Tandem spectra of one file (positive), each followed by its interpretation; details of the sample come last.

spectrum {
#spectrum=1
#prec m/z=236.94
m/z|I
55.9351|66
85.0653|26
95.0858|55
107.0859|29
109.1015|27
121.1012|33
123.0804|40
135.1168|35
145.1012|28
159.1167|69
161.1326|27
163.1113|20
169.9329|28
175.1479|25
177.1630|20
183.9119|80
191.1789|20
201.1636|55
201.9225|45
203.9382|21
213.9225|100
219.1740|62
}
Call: Probably not a sample metabolite as such: iron adduct ion, FeC9H6O2Cl+. This scan alone may not settle the call. Estimated probability 0.78. tR 189 s.

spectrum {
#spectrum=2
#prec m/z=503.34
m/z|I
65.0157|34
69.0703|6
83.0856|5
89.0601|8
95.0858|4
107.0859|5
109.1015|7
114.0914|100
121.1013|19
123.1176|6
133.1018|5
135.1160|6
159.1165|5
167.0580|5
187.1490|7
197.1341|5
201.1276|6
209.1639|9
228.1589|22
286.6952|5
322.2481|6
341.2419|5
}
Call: By mass alone: 114.0914 C6H12NO+, 109.1015 C8H13+, 89.0601 C4H9O2+, 69.0703 C5H9+. Formula: undetermined. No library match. tR 180 s.

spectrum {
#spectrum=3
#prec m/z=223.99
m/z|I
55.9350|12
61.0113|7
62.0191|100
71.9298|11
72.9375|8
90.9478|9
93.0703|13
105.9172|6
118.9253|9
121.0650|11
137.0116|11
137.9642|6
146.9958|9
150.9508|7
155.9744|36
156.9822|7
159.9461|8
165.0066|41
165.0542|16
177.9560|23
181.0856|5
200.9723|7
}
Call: Reads as inorganic or metal-containing ion. This scan alone may not settle the call. Estimated probability 0.78. tR 182 s.

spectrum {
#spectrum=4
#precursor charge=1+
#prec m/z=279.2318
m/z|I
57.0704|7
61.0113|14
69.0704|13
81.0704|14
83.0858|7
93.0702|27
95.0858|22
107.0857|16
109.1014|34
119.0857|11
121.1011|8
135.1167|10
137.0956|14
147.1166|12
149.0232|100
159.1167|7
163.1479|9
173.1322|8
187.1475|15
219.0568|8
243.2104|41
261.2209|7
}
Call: By mass alone: 119.0857 C9H11+, 109.1014 C8H13+, 107.0857 C8H11+, 95.0858 C7H11+, 93.0702 C7H9+, 83.0858 C6H11+, 81.0704 C6H9+, 69.0704 C5H9+, 57.0704 C4H9+. Formula: undetermined. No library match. tR 189 s.

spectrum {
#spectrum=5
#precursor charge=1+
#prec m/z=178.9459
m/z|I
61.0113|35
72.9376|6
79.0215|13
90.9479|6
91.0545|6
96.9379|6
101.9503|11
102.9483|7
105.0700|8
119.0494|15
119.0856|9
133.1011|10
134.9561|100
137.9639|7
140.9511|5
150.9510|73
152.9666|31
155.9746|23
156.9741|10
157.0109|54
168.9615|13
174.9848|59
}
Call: Reads as inorganic or metal-containing ion. Estimated probability 0.80. tR 189 s.

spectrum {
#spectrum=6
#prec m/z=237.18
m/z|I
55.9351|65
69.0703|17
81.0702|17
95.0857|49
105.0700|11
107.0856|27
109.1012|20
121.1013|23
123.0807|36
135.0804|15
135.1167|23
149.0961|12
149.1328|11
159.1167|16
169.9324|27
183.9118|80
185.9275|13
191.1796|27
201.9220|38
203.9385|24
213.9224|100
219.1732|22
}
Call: Formula: undetermined. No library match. tR 180 s.

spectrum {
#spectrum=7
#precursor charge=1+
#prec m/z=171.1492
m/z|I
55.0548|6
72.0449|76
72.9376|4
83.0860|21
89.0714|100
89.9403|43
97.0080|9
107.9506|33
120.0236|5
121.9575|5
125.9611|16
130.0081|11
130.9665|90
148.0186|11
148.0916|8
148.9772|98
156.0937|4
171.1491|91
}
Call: By mass alone: 89.0714 C3H9N2O+, 83.0860 C6H11+, 72.0449 C3H6NO+, 55.0548 C4H7+. Formula: undetermined. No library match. tR 186 s.

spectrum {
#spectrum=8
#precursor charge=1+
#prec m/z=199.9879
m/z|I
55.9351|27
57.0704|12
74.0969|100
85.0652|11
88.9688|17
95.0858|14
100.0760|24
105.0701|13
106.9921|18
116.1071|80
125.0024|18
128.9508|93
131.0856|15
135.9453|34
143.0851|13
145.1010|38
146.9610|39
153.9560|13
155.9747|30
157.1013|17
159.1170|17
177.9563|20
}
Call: Probably not a sample metabolite as such: iron adduct ion, FeC5H8N2O3+. Estimated probability 0.96. tR 181 s.

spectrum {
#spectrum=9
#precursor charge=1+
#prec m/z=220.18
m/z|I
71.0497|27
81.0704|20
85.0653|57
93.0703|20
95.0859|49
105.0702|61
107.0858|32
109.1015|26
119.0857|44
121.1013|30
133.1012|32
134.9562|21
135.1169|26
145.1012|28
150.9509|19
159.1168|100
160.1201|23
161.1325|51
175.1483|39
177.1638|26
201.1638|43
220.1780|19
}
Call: By mass alone: 119.0857 C9H11+, 109.1015 C8H13+, 107.0858 C8H11+, 105.0702 C8H9+, 95.0859 C7H11+, 93.0703 C7H9+, 81.0704 C6H9+. Formula: undetermined. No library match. tR 186 s.

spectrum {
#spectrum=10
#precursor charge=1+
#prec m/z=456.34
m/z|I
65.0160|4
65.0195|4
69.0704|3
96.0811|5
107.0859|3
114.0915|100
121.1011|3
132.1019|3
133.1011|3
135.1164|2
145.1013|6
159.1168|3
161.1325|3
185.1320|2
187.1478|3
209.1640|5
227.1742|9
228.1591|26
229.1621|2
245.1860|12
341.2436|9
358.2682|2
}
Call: By mass alone: 114.0915 C6H12NO+. Formula: undetermined. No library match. tR 183 s.

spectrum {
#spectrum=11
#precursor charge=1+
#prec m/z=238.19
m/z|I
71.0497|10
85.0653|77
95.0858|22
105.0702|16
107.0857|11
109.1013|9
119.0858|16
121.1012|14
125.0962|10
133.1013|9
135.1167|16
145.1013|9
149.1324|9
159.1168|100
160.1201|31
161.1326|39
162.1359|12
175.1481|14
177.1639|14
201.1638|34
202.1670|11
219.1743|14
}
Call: By mass alone: 125.0962 C8H13O+, 119.0858 C9H11+, 109.1013 C8H13+, 107.0857 C8H11+, 105.0702 C8H9+, 95.0858 C7H11+, 85.0653 C5H9O+, 71.0497 C4H7O+. Formula: undetermined. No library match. tR 185 s.

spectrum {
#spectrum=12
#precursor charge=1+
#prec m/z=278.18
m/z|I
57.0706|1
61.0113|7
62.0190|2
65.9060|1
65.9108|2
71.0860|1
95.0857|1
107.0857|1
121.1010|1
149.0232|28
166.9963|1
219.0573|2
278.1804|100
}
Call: Formula: undetermined. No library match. tR 184 s.

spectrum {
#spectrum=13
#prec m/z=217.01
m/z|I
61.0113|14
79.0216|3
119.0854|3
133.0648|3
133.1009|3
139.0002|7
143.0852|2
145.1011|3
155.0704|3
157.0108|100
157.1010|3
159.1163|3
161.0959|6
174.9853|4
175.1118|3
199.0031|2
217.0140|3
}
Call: Formula: undetermined. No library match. tR 187 s.

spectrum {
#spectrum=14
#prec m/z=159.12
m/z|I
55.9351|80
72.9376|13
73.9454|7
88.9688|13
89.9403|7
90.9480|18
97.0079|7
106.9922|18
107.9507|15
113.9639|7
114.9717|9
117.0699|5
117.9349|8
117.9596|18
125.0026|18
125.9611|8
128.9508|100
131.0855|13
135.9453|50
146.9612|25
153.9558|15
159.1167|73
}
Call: Formula: undetermined. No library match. tR 185 s.

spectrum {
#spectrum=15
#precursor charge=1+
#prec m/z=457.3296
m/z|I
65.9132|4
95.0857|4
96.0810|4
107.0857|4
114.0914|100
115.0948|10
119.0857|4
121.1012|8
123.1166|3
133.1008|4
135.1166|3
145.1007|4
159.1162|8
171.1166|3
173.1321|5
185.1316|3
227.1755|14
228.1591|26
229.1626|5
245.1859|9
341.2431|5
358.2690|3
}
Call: By mass alone: 114.0914 C6H12NO+. Formula: undetermined. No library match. tR 182 s.

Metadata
Organism or sample type: Euphorbiaceae
Acquired on: Q-Exactive Plus
Preparation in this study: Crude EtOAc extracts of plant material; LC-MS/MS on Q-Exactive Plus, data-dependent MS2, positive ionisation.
Sample metadata: method: Q-Exactive Plus, ddMS2, positive mode; material: plant crude extract; extract: ethyl acetate; setting: New Caledonia
Data set: New Caledonian Euphorbiaceae part2
Repository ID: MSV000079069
